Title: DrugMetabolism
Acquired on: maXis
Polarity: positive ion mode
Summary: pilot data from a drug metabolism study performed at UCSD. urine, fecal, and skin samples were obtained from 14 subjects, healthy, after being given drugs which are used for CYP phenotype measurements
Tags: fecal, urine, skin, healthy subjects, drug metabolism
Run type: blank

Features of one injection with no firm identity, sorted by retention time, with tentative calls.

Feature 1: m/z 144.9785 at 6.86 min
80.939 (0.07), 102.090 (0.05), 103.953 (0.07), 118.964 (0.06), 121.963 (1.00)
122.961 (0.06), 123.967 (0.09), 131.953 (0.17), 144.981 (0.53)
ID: Likely inorganic or metal-containing ion. This scan alone may not settle the call. (p = 0.75)

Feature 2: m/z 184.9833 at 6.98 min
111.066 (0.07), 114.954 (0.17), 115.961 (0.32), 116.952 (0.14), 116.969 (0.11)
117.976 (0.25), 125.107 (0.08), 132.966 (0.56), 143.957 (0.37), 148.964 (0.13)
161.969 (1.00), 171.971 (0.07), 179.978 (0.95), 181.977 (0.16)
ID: Likely inorganic or metal-containing ion. (p = 0.80)

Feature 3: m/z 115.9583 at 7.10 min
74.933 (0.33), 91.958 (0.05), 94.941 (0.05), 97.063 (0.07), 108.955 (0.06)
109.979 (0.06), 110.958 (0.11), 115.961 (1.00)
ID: Likely inorganic or metal-containing ion. (p = 0.80)

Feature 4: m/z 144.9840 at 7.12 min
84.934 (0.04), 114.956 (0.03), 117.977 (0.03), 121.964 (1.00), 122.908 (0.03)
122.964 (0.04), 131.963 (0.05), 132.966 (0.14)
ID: Tentative composition C5H2N2NaS+. This scan alone may not settle the call. Much of the strong signal is not assigned to this ion.

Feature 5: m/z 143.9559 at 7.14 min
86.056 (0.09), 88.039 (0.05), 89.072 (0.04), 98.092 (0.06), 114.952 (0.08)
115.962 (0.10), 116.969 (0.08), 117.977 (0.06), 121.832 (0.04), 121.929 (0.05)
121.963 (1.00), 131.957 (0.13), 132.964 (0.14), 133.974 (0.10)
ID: Likely inorganic or metal-containing ion. This scan alone may not settle the call. (p = 0.78)

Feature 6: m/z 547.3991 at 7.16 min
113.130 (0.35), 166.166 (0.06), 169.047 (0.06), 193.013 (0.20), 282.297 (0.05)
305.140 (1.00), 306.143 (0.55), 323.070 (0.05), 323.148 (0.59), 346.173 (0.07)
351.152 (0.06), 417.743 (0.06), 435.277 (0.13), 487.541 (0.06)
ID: Likely formula C33H54O6 ([M+H]+, ion C33H55O6+). Class: Benzene and substituted derivatives. (p = 0.92).
Fragment ions: m/z 169.047 C8H9O4+ | m/z 193.013 C9H5O5+ | m/z 305.140 C17H21O5+ | m/z 323.148 C17H23O6+
Ranked candidates for C33H54O6 [M+H]+: Tris(2-ethylhexyl)trimellitate, CCCCC(CC)COC(=O)c1ccc(C(=O)OCC(CC)CCCC)c(C(=O)OCC(CC)CCCC)c1 (30%) | trioctyl benzene-1,2,4-tricarboxylate, CCCCCCCCOC(=O)c1ccc(C(=O)OCCCCCCCC)c(C(=O)OCCCCCCCC)c1 (14%) | tris(6-methylheptyl) benzene-1,2,4-tricarboxylate, CC(C)CCCCCOC(=O)c1ccc(C(=O)OCCCCCC(C)C)c(C(=O)OCCCCCC(C)C)c1 (9%) | trioctan-2-yl benzene-1,2,4-tricarboxylate, CCCCCCC(C)OC(=O)c1ccc(C(=O)OC(C)CCCCCC)c(C(=O)OC(C)CCCCCC)c1 (4%) | something else (43%)

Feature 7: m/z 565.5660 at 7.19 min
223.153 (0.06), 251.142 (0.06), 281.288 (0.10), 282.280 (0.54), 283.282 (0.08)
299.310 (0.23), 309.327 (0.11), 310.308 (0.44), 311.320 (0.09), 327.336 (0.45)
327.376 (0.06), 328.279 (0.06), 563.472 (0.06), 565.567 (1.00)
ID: Tentative composition C36H73N2O2+. (p = 0.58).
Fragment ions: m/z 282.280 C18H36NO+ | m/z 309.327 C20H41N2+ | m/z 310.308 C20H40NO+ | m/z 327.336 C20H43N2O+ | m/z 565.567 precursor
Ranked candidates for C36H72N2O2 [M+H]+: N-[2-(hexadecanoylamino)ethyl]octadecanamide, CCCCCCCCCCCCCCCCCC(=O)NCCNC(=O)CCCCCCCCCCCCCCC (38%) | N-[4-(hexadecanoylamino)butyl]hexadecanamide, CCCCCCCCCCCCCCCC(=O)NCCCCNC(=O)CCCCCCCCCCCCCCC (9%) | something else (53%)

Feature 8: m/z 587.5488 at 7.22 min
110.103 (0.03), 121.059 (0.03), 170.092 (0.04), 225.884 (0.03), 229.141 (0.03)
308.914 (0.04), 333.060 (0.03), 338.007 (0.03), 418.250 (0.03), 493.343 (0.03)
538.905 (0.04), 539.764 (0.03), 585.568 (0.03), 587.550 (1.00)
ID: The ion is C36H72N2NaO2+. Another ion of the same compound would help confirm this.

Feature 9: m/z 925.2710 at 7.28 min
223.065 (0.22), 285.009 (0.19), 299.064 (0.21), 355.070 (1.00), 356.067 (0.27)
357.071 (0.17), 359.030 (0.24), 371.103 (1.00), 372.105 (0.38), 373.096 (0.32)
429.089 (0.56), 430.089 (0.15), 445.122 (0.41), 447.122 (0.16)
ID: Likely siloxane background ion. (p = 0.95)

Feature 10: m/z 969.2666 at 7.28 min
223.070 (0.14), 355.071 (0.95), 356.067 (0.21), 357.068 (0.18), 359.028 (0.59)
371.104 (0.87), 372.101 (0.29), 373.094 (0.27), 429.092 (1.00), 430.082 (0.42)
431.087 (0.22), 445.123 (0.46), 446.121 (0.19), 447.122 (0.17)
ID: Likely siloxane background ion. This scan alone may not settle the call. (p = 0.93)

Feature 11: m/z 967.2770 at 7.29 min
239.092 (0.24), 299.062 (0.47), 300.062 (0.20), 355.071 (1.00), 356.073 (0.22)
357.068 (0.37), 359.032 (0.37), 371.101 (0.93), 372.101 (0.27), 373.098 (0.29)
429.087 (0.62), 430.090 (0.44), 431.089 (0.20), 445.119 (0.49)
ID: Likely siloxane background ion. (p = 0.95)

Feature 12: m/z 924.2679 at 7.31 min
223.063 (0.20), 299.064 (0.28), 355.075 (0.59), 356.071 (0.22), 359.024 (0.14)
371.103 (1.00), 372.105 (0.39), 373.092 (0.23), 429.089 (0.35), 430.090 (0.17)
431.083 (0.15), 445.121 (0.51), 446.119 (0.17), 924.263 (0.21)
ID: Likely siloxane background ion. This scan alone may not settle the call. (p = 0.93)

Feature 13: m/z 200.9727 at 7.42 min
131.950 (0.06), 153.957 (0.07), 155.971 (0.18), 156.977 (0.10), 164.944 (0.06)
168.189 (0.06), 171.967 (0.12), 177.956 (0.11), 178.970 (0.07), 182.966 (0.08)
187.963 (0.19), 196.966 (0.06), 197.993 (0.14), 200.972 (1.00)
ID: Likely inorganic or metal-containing ion. This scan alone may not settle the call. (p = 0.78)

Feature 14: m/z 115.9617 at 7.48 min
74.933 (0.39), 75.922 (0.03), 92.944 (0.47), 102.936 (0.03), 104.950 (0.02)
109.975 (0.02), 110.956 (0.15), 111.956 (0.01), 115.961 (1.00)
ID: Likely inorganic or metal-containing ion. (p = 0.80)

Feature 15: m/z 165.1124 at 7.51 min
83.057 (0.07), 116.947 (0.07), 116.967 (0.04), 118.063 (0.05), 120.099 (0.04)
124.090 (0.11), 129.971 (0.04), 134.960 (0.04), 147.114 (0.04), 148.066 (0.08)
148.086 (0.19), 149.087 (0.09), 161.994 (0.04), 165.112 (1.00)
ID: The ion is C8H13N4+. This scan alone may not settle the call.

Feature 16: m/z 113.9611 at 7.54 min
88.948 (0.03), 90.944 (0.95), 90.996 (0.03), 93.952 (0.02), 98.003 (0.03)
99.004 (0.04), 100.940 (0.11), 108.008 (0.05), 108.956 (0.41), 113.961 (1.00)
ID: Likely inorganic or metal-containing ion. (p = 0.80)

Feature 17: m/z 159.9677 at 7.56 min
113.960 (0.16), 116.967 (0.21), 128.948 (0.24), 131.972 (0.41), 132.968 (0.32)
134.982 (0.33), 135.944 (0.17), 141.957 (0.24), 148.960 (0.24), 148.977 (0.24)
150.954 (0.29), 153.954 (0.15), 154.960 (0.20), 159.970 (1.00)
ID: Likely inorganic or metal-containing ion. This scan alone may not settle the call. (p = 0.78)

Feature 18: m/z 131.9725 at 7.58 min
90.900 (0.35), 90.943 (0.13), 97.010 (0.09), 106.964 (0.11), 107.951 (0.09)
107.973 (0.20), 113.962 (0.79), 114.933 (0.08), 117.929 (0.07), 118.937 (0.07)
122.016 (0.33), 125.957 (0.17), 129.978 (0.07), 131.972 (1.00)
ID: Likely inorganic or metal-containing ion. (p = 0.80)
